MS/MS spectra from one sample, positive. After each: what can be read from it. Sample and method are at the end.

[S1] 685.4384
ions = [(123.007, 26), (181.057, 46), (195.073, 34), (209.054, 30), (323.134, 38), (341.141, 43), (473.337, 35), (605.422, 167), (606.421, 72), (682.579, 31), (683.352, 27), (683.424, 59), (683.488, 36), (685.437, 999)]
The ion is C42H63NaO4P+. Another ion of the same compound would help confirm this. RT = 325 s

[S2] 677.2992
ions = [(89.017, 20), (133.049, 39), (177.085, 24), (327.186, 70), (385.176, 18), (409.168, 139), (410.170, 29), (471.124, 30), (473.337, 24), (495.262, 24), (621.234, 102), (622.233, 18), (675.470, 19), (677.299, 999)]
Mass differences fit C4H8 to 621.234. Low-mass fragments fit 133.049 C5H9O4+. RT = 326 s

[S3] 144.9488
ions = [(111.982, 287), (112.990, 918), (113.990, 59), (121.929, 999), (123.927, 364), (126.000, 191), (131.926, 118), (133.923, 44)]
Likely inorganic or metal-containing ion. Estimated probability 0.80. RT = 330 s

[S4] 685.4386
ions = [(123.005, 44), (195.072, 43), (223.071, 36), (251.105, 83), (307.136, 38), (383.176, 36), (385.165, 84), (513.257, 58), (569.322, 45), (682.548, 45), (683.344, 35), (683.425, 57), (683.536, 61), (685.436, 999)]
Ion formula probably C42H63NaO4P+. Another ion of the same compound would help confirm this. RT = 334 s

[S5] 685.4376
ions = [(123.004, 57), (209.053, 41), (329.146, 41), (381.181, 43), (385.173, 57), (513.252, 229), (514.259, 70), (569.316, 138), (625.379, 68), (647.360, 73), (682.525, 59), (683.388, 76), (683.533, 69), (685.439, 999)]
The ion is C42H63NaO4P+. Another ion of the same compound would help confirm this. RT = 336 s

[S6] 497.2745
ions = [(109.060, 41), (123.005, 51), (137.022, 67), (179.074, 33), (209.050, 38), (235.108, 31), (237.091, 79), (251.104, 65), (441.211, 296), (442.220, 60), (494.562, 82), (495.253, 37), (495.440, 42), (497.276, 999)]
Mass differences fit C4H8 to 441.211. RT = 343 s

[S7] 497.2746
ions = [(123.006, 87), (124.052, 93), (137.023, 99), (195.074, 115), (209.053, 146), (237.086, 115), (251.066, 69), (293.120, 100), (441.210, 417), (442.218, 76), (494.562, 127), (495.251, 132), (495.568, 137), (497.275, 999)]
Mass differences fit C4H8 to 441.210. Low-mass fragments fit 137.023 C7H5O3+. RT = 345 s

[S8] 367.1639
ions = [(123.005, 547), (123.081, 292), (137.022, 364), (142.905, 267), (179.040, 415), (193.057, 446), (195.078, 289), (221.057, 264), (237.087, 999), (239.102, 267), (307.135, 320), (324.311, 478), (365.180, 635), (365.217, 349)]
Low-mass fragments fit 123.081 C8H11O+. RT = 353 s

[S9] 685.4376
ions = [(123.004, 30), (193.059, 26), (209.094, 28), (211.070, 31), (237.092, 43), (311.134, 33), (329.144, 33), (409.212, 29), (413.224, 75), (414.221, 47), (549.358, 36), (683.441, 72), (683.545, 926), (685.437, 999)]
The ion is C42H63NaO4P+. Another ion of the same compound would help confirm this. RT = 371 s

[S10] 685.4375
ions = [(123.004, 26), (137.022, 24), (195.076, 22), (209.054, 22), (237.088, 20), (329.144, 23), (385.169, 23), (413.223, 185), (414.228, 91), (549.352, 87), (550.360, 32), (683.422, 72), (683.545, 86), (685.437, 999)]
Ion formula probably C42H63NaO4P+. Another ion of the same compound would help confirm this. RT = 373 s

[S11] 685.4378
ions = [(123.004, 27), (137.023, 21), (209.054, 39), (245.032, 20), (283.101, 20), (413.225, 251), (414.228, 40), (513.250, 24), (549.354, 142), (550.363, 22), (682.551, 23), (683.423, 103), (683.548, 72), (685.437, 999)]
Ion formula probably C42H63NaO4P+. Another ion of the same compound would help confirm this. RT = 374 s

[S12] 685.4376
ions = [(123.004, 33), (223.073, 22), (237.086, 26), (245.021, 20), (329.144, 27), (413.225, 635, "C25H34O3P+"), (414.227, 141), (415.226, 54), (549.357, 255), (550.360, 71), (682.527, 21), (683.432, 29), (683.541, 39), (685.440, 999, "C42H63NaO4P+ (precursor)")]
Ion formula probably C42H63NaO4P+. Another ion of the same compound would help confirm this. Estimated probability 0.80. RT = 378 s

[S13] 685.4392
ions = [(197.053, 22), (237.088, 25), (245.024, 68), (381.175, 22), (413.224, 999, "C25H34O3P+"), (414.227, 197), (415.229, 64), (549.355, 357), (550.357, 121), (551.360, 62), (683.432, 53), (683.548, 23), (685.438, 819, "C42H63NaO4P+ (precursor)")]
Tentatively Tris(2,4-di-tert-butylphenyl)phosphate, CC(C)(C)c1ccc(OP(=O)(Oc2ccc(C(C)(C)C)cc2C(C)(C)C)Oc2ccc(C(C)(C)C)cc2C(C)(C)C)c(C(C)(C)C)c1 (C42H63O4P, [M+Na]+). Another ion of the same compound would help confirm this. Estimated probability 0.59. RT = 380 s

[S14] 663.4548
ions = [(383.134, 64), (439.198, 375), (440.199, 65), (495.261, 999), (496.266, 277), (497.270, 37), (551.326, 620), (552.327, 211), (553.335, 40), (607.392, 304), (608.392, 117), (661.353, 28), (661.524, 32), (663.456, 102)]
The ion is C42H64O4P+. This scan alone may not settle the call. Some main peaks are unassigned, so the spectrum may be mixed. RT = 394 s

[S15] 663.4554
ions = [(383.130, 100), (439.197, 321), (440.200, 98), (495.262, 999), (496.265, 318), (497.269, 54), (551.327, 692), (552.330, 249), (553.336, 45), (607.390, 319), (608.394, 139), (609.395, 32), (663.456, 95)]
The ion is C42H64O4P+. This scan alone may not settle the call. RT = 395 s

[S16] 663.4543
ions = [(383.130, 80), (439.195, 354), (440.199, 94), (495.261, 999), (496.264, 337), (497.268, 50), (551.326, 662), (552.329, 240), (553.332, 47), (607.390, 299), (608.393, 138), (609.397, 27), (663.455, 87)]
The ion is C42H64O4P+. This scan alone may not settle the call. Some main peaks are unassigned, so the spectrum may be mixed. RT = 397 s

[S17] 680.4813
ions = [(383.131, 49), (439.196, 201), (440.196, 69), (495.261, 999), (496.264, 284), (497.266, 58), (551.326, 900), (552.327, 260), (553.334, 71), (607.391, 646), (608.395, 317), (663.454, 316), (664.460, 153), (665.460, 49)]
Ion formula probably C42H67NO4P+. Another ion of the same compound would help confirm this. RT = 398 s

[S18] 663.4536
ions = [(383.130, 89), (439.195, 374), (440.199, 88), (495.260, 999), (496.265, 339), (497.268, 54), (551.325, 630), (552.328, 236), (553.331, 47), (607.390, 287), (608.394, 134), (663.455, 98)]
The ion is C42H64O4P+. This scan alone may not settle the call. Some main peaks are unassigned, so the spectrum may be mixed. RT = 399 s

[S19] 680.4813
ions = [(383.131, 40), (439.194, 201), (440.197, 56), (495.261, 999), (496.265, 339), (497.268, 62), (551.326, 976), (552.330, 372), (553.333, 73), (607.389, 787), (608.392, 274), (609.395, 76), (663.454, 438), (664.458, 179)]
Ion formula probably C42H67NO4P+. RT = 400 s

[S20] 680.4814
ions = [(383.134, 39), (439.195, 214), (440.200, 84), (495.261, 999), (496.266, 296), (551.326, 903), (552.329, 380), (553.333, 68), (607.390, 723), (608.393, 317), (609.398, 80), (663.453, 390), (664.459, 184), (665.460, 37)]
Ion formula probably C42H67NO4P+. RT = 402 s

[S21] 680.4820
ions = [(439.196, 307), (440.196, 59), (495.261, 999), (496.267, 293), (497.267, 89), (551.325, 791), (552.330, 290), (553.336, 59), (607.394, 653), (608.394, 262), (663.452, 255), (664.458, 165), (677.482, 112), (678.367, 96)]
Ion formula probably C42H67NO4P+. This scan alone may not settle the call. RT = 406 s

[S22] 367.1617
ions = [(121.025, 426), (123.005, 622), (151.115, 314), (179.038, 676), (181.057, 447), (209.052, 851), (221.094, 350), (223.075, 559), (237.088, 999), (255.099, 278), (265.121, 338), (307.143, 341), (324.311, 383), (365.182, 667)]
No annotation. RT = 414 s

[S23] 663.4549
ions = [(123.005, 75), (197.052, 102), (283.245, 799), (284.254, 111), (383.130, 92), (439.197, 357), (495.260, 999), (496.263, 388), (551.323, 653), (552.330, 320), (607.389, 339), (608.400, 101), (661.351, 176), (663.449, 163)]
The ion is C42H64O4P+. Some main peaks are unassigned, so the spectrum may be mixed. RT = 431 s

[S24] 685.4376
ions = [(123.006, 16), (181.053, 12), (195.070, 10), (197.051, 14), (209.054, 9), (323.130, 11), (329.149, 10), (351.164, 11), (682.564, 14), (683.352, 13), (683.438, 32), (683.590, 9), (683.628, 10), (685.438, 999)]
The ion is C42H63NaO4P+. Another ion of the same compound would help confirm this. RT = 432 s

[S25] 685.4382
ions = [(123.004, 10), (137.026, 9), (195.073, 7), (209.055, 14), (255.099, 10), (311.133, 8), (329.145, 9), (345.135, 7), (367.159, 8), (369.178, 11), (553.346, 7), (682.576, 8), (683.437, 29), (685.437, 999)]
Ion formula probably C42H63NaO4P+. Another ion of the same compound would help confirm this. RT = 434 s

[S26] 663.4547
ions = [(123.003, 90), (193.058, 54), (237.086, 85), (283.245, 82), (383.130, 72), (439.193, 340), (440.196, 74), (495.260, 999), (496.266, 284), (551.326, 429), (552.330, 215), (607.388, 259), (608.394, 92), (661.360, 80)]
The ion is C42H64O4P+. This scan alone may not settle the call. Some main peaks are unassigned, so the spectrum may be mixed. RT = 435 s

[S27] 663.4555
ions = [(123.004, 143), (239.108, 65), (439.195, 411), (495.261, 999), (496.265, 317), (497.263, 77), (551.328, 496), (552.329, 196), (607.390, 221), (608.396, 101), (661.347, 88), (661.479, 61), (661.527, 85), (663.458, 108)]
The ion is C42H64O4P+. This scan alone may not settle the call. Some main peaks are unassigned, so the spectrum may be mixed. RT = 437 s

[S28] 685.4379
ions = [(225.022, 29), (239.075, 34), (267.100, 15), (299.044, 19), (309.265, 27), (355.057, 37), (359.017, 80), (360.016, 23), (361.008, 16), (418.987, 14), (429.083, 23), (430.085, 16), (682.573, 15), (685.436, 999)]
The ion is C42H63NaO4P+. Another ion of the same compound would help confirm this. RT = 438 s

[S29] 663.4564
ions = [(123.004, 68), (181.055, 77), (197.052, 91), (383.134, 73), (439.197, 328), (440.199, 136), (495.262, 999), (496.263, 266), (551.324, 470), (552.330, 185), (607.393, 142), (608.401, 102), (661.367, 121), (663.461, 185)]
The ion is C42H64O4P+. This scan alone may not settle the call. RT = 438 s

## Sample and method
Source: Pseudo-nitzschia multistriata
Instrument: impact HD
Sample: extract: methanol; C18 solid phase extraction; material: culture supernatant (exometabolome)
Project: Pseudo-nitzschia multistriata
Keywords: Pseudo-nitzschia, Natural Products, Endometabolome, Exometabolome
